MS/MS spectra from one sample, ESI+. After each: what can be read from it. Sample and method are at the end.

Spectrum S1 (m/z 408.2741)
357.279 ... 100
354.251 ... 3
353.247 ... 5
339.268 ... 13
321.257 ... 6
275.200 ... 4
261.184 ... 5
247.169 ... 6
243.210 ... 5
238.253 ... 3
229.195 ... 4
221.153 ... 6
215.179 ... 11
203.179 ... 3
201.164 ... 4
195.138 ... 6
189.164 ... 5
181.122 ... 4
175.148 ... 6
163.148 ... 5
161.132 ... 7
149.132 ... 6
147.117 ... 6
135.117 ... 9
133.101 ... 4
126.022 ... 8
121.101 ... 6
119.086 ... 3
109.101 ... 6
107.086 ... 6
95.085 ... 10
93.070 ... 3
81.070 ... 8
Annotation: Ion formula probably C23H38NO5+. Much of the strong signal is not assigned to this ion. RT 5.0 min.

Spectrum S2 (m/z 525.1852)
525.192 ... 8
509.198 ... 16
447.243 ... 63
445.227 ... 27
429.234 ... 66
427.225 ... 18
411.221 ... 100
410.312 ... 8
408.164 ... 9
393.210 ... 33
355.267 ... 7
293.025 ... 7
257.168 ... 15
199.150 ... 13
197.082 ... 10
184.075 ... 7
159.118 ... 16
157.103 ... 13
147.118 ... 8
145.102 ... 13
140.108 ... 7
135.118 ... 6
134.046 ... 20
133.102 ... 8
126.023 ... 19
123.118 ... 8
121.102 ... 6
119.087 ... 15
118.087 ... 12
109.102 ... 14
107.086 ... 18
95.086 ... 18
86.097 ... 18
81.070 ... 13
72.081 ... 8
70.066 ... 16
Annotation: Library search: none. No formula scored well. Mass differences fit SO3 to 445.227. Fragments with one fitting formula: 135.118 C10H15+, 121.102 C9H13+, 118.087 C5H12NO2+, 107.086 C8H11+, 95.086 C7H11+, 86.097 C5H12N+, 81.070 C6H9+, 72.081 C4H10N+, 70.066 C4H8N+. Often a marker: 70.066 (proline immonium); isomers are possible. RT 3.8 min.

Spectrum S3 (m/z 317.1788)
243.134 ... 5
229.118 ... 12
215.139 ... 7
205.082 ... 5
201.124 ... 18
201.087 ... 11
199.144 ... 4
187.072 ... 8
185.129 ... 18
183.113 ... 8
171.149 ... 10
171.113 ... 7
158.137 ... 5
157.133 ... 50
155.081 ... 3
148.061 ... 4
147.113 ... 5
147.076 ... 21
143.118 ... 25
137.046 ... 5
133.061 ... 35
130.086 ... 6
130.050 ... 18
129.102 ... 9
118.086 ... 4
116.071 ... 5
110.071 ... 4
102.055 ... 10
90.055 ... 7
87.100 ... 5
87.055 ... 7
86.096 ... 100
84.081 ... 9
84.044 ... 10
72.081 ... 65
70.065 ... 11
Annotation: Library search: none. No formula scored well. Fragments with one fitting formula: 147.113 C6H15N2O2+, 102.055 C4H8NO2+, 90.055 C3H8NO2+, 87.055 C3H7N2O+, 86.096 C5H12N+, 84.081 C5H10N+, 84.044 C4H6NO+, 72.081 C4H10N+, 70.065 C4H8N+. Often a marker: 86.096 (leucine or isoleucine immonium); isomers are possible. RT 0.5 min.

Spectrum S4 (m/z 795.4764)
411.253 ... 4
410.238 ... 28
409.235 ... 100
409.183 ... 4 C19H30NaO8+
388.264 ... 3
387.253 ... 13
370.253 ... 3
369.243 ... 10 C24H33O3+
355.263 ... 6
311.205 ... 3
Annotation: Ion formula probably C48H68NaO8+. Likely class: Steroids and steroid derivatives. Confidence 0.77. RT 4.6 min.

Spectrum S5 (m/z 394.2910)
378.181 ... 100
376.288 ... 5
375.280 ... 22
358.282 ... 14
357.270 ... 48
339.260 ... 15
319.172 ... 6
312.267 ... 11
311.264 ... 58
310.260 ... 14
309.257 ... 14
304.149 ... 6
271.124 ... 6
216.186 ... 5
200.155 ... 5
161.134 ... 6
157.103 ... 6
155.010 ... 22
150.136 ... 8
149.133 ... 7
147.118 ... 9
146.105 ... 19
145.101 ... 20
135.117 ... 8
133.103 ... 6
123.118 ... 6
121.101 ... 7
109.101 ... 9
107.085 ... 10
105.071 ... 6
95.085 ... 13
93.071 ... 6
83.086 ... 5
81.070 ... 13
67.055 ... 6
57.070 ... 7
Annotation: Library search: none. No formula scored well. Fragments with one fitting formula: 149.133 C11H17+, 147.118 C11H15+, 145.101 C11H13+, 135.117 C10H15+, 121.101 C9H13+, 109.101 C8H13+, 107.085 C8H11+, 95.085 C7H11+, 93.071 C7H9+, 83.086 C6H11+, 81.070 C6H9+, 67.055 C5H7+, 57.070 C4H9+. RT 4.8 min.

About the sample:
Species: Mus musculus
MS platform: Q-Exactive
Preparation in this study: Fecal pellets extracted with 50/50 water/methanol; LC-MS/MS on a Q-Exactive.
Setting: On counter
Extract: 50/50 water/methanol
Medium: high-fat diet
Dose: 6 weeks
Material: feces
Genotype: LDLR knockout
Time: collection 13
Cage: 7
Treatment: room air control
Latitude and longitude as deposited: 32.84 N, 117.26 W
Study: Mouse Fecal Metabolites
Keywords: Mouse, Fecal, Feces
